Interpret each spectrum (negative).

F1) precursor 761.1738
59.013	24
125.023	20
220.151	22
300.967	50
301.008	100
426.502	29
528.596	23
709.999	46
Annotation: Ion formula probably C29H36F3O20-. Another ion of the same compound would help confirm this. Elutes at 4.8 min. Energy setting: 40.
Assigned peaks: 59.013 C2H3O2-; 125.023 C6H5O3-

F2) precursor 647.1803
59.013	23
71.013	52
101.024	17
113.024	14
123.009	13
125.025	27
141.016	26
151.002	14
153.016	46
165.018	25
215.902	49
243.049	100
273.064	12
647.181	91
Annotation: Unknown. Elutes at 4.8 min. Energy setting: 40.

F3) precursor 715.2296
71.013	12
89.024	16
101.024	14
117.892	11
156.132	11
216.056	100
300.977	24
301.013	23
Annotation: Ion formula probably C28H43O21-. Another ion of the same compound would help confirm this. Some main peaks are unassigned, so the spectrum may be mixed. Elutes at 4.8 min. Energy setting: 40.

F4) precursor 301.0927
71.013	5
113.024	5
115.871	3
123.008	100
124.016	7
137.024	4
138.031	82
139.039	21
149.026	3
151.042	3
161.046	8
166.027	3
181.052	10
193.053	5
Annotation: [M-H]- of C13H18O8; a weak lead is Tachioside, COc1cc(OC2OC(CO)C(O)C(O)C2O)ccc1O or something close to it. Class: Organooxygen compounds. Elutes at 4.8 min. Energy setting: 40.
Ranked candidates for C13H18O8 [M-H]-: Tachioside, COc1cc(OC2OC(CO)C(O)C(O)C2O)ccc1O 18%; Methoxybenzenediol + O-Hex, COc1cc(O)ccc1OC1OC(CO)C(O)C(O)C1O 5%; other 77%
Assigned peaks: 71.013 C3H3O2-; 113.024 C5H5O3-; 138.031 C7H6O3-•; 139.039 C7H7O3-

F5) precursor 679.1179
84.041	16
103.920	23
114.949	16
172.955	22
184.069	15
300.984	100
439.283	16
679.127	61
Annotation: Likely inorganic or metal-containing ion. Elutes at 4.8 min. Energy setting: 40.

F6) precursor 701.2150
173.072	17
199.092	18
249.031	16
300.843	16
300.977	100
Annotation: Ion formula probably C27H41O21-. Another ion of the same compound would help confirm this. Some main peaks are unassigned, so the spectrum may be mixed. Elutes at 4.8 min. Energy setting: 40.

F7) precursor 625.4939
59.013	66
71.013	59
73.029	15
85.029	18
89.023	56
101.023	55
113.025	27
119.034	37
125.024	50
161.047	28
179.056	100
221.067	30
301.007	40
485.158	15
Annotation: Unassigned. The spectrum may be mixed. Elutes at 4.8 min. Energy setting: 40.

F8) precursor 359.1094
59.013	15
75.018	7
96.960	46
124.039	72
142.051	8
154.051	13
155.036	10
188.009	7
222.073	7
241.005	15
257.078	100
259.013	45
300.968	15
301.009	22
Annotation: No annotation. Elutes at 4.8 min. Energy setting: 40.

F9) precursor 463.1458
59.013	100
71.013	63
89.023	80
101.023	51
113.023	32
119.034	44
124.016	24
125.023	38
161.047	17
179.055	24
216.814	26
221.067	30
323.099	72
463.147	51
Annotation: Not annotated. Elutes at 4.8 min. Energy setting: 40.

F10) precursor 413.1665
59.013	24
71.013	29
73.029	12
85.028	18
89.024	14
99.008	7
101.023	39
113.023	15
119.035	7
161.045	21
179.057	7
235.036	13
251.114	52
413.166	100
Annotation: No annotation. Elutes at 4.8 min. Energy setting: 40.

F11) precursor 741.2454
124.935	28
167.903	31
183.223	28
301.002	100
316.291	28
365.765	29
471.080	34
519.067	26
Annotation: Ion formula probably C30H45O21-. Another ion of the same compound would help confirm this. Some main peaks are unassigned, so the spectrum may be mixed. Elutes at 4.8 min. Energy setting: 40.

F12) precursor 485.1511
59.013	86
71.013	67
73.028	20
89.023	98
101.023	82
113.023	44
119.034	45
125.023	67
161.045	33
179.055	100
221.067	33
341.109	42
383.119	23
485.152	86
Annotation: Neutral losses: C12H20O10 to 161.045. Elutes at 4.8 min. Energy setting: 40.

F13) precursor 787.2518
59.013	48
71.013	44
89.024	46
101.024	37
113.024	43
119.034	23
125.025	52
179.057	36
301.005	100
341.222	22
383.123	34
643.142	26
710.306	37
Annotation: Ion formula probably C31H47O23-. This scan alone may not settle the call. Elutes at 4.8 min. Energy setting: 40.
Assigned peaks: 59.013 C2H3O2-; 71.013 C3H3O2-; 89.024 C3H5O3-; 101.024 C4H5O3-; 113.024 C5H5O3-; 119.034 C4H7O4-; 125.025 C6H5O3-

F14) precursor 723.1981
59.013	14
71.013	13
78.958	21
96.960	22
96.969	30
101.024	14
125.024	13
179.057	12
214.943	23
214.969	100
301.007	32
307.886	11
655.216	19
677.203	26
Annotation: Ion formula probably C27H40NaO21-. Another ion of the same compound would help confirm this. Elutes at 4.8 min. Energy setting: 40.

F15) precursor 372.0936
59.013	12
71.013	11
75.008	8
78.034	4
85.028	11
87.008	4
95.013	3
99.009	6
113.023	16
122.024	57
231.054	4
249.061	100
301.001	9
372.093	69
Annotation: Ion formula C15H18NO10-; adduct and structure open. Class: Organooxygen compounds. Elutes at 4.8 min. Energy setting: 40.
Assigned peaks: 59.013 C2H3O2-; 71.013 C3H3O2-; 75.008 C2H3O3-; 78.034 C5H4N-; 85.028 C4H5O2-; 99.009 C4H3O3-; 113.023 C5H5O3-; 122.024 C6H4NO2-; 372.093 C15H18NO10- (precursor)

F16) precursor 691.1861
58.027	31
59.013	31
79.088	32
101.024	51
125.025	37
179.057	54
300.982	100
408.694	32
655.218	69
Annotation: Ion formula probably C26H40ClO19-. Another ion of the same compound would help confirm this. Elutes at 4.8 min. Energy setting: 40.

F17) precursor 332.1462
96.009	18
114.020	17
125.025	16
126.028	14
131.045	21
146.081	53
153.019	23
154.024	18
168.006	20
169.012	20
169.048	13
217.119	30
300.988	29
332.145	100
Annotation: Ion formula probably C13H22N3O7-. Elutes at 4.8 min. Energy setting: 40.
Assigned peaks: 96.009 C4H2NO2-; 114.020 C4H4NO3-; 125.025 C6H5O3-; 131.045 C4H7N2O3-; 146.081 C6H12NO3-; 153.019 C7H5O4-; 154.024 C5H4N3O3-; 168.006 C7H4O5-•; 169.012 C5H3N3O4-•; 169.048 C6H7N3O3-•; 332.145 C13H22N3O7- (precursor)

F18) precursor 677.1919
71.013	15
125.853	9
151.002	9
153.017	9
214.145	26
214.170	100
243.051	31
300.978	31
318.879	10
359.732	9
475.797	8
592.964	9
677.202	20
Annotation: Ion formula probably C26H38NaO19-. Another ion of the same compound would help confirm this. Elutes at 4.8 min. Energy setting: 40.

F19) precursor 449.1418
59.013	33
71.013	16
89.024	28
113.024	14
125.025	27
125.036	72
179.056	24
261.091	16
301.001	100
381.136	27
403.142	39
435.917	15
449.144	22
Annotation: Ion formula probably C16H30ClO12-. Another ion of the same compound would help confirm this. Elutes at 4.8 min. Energy setting: 40.

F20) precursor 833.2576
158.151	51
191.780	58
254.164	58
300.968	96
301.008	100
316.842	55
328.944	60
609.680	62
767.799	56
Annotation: Ion formula probably C32H49O25-. Another ion of the same compound would help confirm this. Some main peaks are unassigned, so the spectrum may be mixed. Elutes at 4.8 min. Energy setting: 40.

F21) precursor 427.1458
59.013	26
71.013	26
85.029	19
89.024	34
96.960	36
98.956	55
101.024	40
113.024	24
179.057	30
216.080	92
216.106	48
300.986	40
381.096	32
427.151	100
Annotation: Not annotated. Elutes at 4.8 min. Energy setting: 40.

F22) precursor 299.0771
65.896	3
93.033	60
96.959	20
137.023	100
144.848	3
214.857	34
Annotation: C13H15O8-; most likely C13H16O8 as [M-H]-. No structure assigned. Elutes at 4.8 min. Energy setting: 40.
Assigned peaks: 93.033 C6H5O-; 137.023 C7H5O3-

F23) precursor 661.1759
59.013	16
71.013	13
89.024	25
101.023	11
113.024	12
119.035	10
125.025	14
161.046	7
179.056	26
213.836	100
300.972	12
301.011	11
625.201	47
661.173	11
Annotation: Ion formula probably C25H38ClO18-. Elutes at 4.8 min. Energy setting: 40.

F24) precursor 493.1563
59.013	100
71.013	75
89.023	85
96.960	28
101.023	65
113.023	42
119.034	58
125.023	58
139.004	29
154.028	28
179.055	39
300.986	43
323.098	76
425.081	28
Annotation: C20H29O14-; most likely C20H30O14 as [M-H]-. No structure assigned. This scan alone may not settle the call. Elutes at 4.8 min. Energy setting: 40.
Assigned peaks: 59.013 C2H3O2-; 71.013 C3H3O2-; 89.023 C3H5O3-; 101.023 C4H5O3-; 113.023 C5H5O3-; 119.034 C4H7O4-; 125.023 C6H5O3-; 179.055 C6H11O6-

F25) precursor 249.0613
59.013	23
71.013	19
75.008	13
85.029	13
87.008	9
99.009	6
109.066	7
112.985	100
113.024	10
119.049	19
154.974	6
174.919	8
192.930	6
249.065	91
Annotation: Unassigned. The spectrum may be mixed. Elutes at 4.8 min. Energy setting: 40.

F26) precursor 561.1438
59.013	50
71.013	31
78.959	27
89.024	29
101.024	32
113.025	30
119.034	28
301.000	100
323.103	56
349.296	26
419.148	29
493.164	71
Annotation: Ion formula probably C21H30NaO16-. Another ion of the same compound would help confirm this. Elutes at 4.8 min. Energy setting: 40.
Assigned peaks: 59.013 C2H3O2-; 71.013 C3H3O2-; 89.024 C3H5O3-; 101.024 C4H5O3-; 113.025 C5H5O3-; 119.034 C4H7O4-; 301.000 C5H10NaO13-

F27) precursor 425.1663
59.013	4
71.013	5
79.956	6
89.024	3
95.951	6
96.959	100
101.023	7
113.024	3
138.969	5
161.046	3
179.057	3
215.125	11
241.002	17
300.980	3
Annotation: Ion formula probably C17H29O12-. Another ion of the same compound would help confirm this. Some main peaks are unassigned, so the spectrum may be mixed. The spectrum may be mixed. Elutes at 4.8 min. Energy setting: 40.

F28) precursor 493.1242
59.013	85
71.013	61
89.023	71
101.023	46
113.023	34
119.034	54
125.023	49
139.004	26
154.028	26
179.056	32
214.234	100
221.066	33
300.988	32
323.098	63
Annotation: Not annotated. The spectrum may be mixed. Elutes at 4.8 min. Energy setting: 40.

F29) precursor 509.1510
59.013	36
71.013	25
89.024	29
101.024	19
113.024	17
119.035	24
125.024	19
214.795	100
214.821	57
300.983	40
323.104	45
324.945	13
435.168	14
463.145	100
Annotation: Ion formula C20H29O15-; adduct and structure open. Elutes at 4.8 min. Energy setting: 40.

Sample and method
Species: Triticum aestivum
Acquired on: Thermo Q Exactive HF-X Orbitrap
Preparation in this study: Grains (100 mg) ground in liquid nitrogen, extracted with 80% methanol, diluted to 53% methanol. Hypersil Gold C18 column, 12-min gradient, Q Exactive HF-X, positive and negative polarity.
Material: grain
Method: negative polarity, C18
Extract: 80% methanol
Strain: Zhoumai 22
Run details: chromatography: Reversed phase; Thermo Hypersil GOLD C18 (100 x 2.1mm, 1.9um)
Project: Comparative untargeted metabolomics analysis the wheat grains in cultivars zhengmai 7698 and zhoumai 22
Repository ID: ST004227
